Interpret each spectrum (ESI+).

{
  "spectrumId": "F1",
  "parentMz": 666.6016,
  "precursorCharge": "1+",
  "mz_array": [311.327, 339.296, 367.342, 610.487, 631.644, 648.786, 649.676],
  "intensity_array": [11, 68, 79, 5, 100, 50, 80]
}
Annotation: Best ion formula, uncertain: C41H80NO5+. A better scan would help confirm this. Much of the strong signal is not assigned to this ion. Elutes at 63.6 min.

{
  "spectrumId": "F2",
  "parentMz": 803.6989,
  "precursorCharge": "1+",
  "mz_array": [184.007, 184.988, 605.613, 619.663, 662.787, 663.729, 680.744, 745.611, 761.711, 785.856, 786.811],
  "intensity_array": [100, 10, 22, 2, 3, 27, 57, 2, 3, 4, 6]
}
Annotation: Composition C46H96N2O6P+; not identified further. A better scan would help confirm this. Elutes at 63.7 min.

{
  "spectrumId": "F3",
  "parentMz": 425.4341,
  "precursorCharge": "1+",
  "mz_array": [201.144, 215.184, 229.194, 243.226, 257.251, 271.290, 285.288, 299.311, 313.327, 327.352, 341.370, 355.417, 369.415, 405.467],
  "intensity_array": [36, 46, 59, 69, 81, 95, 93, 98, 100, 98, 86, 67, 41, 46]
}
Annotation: Best ion formula, uncertain: C28H57O2+. Much of the strong signal is not assigned to this ion. Elutes at 63.8 min.

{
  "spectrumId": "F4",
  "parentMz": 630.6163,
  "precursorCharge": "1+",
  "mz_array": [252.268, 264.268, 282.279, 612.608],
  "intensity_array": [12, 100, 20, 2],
  "assignment": ["C17H34N+", "C18H34N+", "C18H36NO+", ""]
}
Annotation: A weak lead: Cer 42:2;O2, C42H81NO3, [M+H-H2O]+. Elutes at 63.8 min.

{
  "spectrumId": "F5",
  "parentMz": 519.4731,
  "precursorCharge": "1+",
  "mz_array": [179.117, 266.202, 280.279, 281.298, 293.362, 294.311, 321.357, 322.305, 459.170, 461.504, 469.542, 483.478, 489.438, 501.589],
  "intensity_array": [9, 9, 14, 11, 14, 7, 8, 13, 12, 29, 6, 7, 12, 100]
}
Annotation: Best ion formula, uncertain: C32H64NaO3+. Another ion of the same compound would help confirm this. Elutes at 63.8 min.

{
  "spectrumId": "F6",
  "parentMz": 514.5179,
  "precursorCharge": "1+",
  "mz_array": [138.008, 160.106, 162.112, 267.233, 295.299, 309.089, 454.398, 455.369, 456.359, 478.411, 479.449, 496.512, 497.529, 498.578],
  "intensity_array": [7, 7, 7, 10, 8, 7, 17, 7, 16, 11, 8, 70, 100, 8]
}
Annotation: Best ion formula, uncertain: C32H68NO3+. A better scan would help confirm this. Elutes at 63.8 min.

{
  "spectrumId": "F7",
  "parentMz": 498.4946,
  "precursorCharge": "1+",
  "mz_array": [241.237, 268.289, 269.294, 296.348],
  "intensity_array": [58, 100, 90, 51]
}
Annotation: Best ion formula, uncertain: C32H65O3+. What was isolated is the M+1 isotope of that ion. Elutes at 63.9 min.

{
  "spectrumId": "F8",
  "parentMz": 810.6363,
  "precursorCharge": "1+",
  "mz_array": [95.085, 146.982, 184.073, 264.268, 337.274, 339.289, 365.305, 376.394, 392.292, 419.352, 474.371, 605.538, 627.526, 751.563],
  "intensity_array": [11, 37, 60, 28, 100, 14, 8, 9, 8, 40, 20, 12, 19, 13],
  "assignment": ["C7H11+", "", "C5H15NO4P+", "C18H34N+", "C21H37O3+", "C21H39O3+", "C23H41O3+", "C26H50N+", "C20H43NO4P+", "C27H47O3+", "C26H53NO4P+", "C38H71NO4+•", "", "C44H80O7P+"]
}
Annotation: Best ion formula, uncertain: C47H89NO7P+. Elutes at 63.9 min.

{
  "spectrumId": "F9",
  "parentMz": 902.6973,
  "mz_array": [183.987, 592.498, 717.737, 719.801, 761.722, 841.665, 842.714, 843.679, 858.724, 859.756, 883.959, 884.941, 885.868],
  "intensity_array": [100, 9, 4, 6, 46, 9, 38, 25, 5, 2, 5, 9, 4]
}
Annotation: Best ion formula, uncertain: C52H98NNaO7P+. Another ion of the same compound would help confirm this. Elutes at 63.9 min.

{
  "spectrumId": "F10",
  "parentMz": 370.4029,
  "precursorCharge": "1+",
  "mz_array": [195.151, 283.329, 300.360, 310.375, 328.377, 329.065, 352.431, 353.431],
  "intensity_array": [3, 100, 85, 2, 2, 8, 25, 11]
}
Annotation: Composition C24H52NO+; not identified further. A better scan would help confirm this. Much of the strong signal is not assigned to this ion. Elutes at 63.9 min.

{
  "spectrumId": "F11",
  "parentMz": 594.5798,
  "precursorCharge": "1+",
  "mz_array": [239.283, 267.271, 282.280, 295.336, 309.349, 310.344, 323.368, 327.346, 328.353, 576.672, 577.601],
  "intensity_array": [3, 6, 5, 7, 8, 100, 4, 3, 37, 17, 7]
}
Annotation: Composition C38H76NO3+; not identified further. A better scan would help confirm this. Elutes at 63.9 min.

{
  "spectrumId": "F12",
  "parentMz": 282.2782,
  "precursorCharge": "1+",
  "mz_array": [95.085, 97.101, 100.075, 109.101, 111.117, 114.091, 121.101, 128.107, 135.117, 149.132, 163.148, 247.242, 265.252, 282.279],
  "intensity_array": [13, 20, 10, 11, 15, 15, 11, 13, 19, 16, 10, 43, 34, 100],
  "assignment": ["C7H11+", "C7H13+", "C5H10NO+", "C8H13+", "C8H15+", "C6H12NO+", "C9H13+", "C7H14NO+", "C10H15+", "C11H17+", "", "C18H31+", "C18H33O+", "precursor"]
}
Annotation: A weak lead: FA 18:1 amide, C18H35NO, [M+H]+. Elutes at 64.0 min.

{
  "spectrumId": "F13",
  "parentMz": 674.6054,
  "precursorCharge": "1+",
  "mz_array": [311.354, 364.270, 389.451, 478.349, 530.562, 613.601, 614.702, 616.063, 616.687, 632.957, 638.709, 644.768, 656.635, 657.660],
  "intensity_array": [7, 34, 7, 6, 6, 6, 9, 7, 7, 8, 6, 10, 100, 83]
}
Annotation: Best ion formula, uncertain: C43H80NO4+. A better scan would help confirm this. Much of the strong signal is not assigned to this ion. Elutes at 64.0 min.

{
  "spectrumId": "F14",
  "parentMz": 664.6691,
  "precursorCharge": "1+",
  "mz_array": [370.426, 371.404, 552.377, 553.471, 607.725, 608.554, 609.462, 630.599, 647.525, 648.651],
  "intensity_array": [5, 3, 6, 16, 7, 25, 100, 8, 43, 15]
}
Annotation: Likely inorganic or metal-containing ion. A better scan would help confirm this. Elutes at 64.1 min.

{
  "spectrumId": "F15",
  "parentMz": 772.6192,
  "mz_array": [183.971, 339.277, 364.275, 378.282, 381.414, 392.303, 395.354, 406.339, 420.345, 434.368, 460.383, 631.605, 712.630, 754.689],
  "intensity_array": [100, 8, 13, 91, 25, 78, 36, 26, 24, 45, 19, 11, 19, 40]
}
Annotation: Best ion formula, uncertain: C44H87NO7P+. Elutes at 64.1 min.

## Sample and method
Organism: Homo sapiens
Acquired on: LTQ Orbitrap Velos
Preparation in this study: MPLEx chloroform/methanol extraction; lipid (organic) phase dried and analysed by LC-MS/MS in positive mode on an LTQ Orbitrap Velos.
Method: lipidomics, positive mode
Time: 3 hours
Treatment: MERS-CoV delta35 mutant infection
Material: Calu-3 2B4 cells
Title: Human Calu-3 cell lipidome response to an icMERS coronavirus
